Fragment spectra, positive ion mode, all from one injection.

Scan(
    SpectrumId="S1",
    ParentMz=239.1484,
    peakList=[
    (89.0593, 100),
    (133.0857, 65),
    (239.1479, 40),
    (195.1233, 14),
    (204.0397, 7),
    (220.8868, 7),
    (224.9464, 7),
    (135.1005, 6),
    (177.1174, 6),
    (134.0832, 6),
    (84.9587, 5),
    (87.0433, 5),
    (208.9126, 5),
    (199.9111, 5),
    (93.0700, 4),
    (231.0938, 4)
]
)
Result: Tentatively pentaethylene glycol, OCCOCCOCCOCCOCCO (C10H22O6, [M+H]+). Retention 1.7 min.
Possible structures for C10H22O6 [M+H]+ (probability): 0.56 pentaethylene glycol, OCCOCCOCCOCCOCCO | 0.44 other

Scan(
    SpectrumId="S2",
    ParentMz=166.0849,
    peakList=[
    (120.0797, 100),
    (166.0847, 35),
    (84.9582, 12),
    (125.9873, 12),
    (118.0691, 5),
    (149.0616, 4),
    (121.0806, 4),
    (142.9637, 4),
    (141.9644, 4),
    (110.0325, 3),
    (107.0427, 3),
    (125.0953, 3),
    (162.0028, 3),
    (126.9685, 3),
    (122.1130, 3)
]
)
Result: Neutral losses: CH2O2 to 120.0797. Tentative composition C7H13NNaO2+. A better scan would help confirm this. Retention 0.7 min.

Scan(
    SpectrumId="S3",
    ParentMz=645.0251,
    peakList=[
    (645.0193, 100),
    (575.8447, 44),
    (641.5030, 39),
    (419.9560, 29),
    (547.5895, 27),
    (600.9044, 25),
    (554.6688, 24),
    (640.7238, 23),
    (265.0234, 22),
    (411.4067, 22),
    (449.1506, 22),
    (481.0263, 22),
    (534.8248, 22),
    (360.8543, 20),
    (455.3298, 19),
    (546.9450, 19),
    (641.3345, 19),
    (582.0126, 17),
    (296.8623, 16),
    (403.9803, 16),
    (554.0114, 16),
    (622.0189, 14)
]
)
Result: Reads as inorganic or metal-containing ion. Retention 0.7 min.

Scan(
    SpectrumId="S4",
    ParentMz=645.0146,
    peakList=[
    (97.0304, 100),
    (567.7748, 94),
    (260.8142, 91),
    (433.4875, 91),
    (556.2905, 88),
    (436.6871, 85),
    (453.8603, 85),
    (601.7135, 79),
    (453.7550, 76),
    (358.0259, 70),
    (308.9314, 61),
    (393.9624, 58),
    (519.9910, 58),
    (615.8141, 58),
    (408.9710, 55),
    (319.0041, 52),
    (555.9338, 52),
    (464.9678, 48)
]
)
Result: Reads as inorganic or metal-containing ion. Retention 1.1 min.

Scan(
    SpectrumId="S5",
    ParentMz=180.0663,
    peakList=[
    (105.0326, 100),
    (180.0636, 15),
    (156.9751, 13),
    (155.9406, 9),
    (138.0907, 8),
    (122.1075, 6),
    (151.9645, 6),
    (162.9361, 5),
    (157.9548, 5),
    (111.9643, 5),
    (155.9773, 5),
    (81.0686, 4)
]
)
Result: Ion formula C9H10NO3+; adduct and structure open. Class: Benzene and substituted derivatives. A better scan would help confirm this. Retention 2.0 min.

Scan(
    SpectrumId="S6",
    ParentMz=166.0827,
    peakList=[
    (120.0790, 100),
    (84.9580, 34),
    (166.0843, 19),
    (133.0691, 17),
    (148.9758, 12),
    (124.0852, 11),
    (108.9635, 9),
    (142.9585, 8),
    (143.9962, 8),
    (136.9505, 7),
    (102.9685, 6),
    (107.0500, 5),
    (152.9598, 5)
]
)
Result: Likely formula C7H13NO2 ([M+Na]+, ion C7H13NNaO2+). A better scan would help confirm this. Retention 0.8 min.

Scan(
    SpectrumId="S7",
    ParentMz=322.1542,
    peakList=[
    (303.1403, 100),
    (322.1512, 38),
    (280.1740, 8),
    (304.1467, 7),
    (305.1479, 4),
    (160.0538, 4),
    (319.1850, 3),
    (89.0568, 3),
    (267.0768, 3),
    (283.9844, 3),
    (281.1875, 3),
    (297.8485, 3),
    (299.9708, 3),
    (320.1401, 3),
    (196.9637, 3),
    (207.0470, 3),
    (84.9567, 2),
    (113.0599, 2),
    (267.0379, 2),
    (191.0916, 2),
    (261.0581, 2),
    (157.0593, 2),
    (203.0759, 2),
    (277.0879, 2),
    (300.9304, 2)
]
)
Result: Tentative composition C19H20N3O2+. A better scan would help confirm this. Retention 2.0 min.

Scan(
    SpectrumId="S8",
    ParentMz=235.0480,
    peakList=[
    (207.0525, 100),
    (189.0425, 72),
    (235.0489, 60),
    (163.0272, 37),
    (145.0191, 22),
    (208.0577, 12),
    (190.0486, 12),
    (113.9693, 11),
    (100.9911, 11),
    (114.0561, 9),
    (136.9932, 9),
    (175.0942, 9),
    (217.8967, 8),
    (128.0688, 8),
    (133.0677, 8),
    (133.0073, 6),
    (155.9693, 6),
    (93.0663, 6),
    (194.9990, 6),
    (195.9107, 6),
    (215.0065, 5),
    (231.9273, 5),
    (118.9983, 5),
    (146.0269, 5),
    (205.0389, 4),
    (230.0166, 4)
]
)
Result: Reads as metal adduct ion. Retention 0.5 min.

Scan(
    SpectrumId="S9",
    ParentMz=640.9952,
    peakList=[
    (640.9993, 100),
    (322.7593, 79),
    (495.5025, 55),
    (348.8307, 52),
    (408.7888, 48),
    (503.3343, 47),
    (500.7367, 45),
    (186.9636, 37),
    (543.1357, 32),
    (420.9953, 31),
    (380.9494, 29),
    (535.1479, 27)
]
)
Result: Reads as inorganic or metal-containing ion. Retention 1.3 min.

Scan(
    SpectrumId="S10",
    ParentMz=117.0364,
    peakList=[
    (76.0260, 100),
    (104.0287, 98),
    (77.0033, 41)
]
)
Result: Tentative composition C5H9OS+. Retention 1.0 min.

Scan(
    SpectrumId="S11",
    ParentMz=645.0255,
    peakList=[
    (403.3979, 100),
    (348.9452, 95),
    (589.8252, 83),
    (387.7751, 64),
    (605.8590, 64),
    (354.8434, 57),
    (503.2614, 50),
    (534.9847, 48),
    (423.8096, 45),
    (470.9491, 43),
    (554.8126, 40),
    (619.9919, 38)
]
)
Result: Reads as inorganic or metal-containing ion. Retention 1.3 min.

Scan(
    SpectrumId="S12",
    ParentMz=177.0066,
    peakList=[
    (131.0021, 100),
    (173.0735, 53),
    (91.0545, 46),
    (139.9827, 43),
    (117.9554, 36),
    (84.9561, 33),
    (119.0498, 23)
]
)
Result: Reads as metal adduct ion. A better scan would help confirm this. Retention 1.5 min.

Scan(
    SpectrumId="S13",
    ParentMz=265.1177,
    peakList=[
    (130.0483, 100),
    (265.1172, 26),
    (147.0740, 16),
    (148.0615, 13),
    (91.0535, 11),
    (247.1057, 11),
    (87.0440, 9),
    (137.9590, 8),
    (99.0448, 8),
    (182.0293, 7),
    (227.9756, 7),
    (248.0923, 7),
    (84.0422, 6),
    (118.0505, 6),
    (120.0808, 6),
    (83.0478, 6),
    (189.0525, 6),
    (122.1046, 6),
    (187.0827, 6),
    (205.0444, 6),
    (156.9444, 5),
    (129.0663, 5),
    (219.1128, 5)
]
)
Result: Neutral losses: H2O to 247.1057. Assigned ions: 247.1057 C13H15N2O3+, 91.0535 C7H7+, 87.0440 C4H7O2+. Likely Phenylacetylglutamine, NC(=O)CCC(NC(=O)Cc1ccccc1)C(=O)O (C13H16N2O4, [M+H]+). Some main peaks are unassigned, so the spectrum may be mixed. Retention 2.1 min.

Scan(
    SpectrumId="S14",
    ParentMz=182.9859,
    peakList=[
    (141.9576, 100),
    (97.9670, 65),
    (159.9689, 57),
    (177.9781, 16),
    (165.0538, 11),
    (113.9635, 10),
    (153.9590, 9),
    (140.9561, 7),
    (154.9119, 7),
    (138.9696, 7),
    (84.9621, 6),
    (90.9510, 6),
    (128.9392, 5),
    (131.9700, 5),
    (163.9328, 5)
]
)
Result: Reads as inorganic or metal-containing ion. Retention 1.2 min.

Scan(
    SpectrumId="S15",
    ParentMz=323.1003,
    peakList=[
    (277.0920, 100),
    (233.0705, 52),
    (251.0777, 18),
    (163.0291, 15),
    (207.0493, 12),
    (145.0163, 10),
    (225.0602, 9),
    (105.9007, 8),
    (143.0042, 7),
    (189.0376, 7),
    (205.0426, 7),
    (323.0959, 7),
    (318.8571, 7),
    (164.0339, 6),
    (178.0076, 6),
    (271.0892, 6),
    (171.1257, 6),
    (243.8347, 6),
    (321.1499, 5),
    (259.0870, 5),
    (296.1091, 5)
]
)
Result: Reads as metal adduct ion. Retention 1.8 min.

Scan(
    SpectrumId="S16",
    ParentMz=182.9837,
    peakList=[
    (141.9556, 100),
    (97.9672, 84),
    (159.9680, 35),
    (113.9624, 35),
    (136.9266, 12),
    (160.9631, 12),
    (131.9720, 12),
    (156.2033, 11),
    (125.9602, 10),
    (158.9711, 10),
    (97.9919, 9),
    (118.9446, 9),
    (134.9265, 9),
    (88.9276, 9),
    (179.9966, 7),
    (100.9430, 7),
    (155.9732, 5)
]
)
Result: Reads as inorganic or metal-containing ion. Retention 0.6 min.

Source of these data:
Source: Homo sapiens
Acquired on: maXis impact HD
Preparation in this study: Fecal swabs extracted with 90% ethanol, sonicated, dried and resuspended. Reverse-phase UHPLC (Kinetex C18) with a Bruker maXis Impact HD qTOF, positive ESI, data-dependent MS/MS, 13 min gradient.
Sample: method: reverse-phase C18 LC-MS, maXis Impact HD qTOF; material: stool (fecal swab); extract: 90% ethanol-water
Title: American Gut Phase 1 - Metabolomics
Tags: human, stool, fecal, metabolome
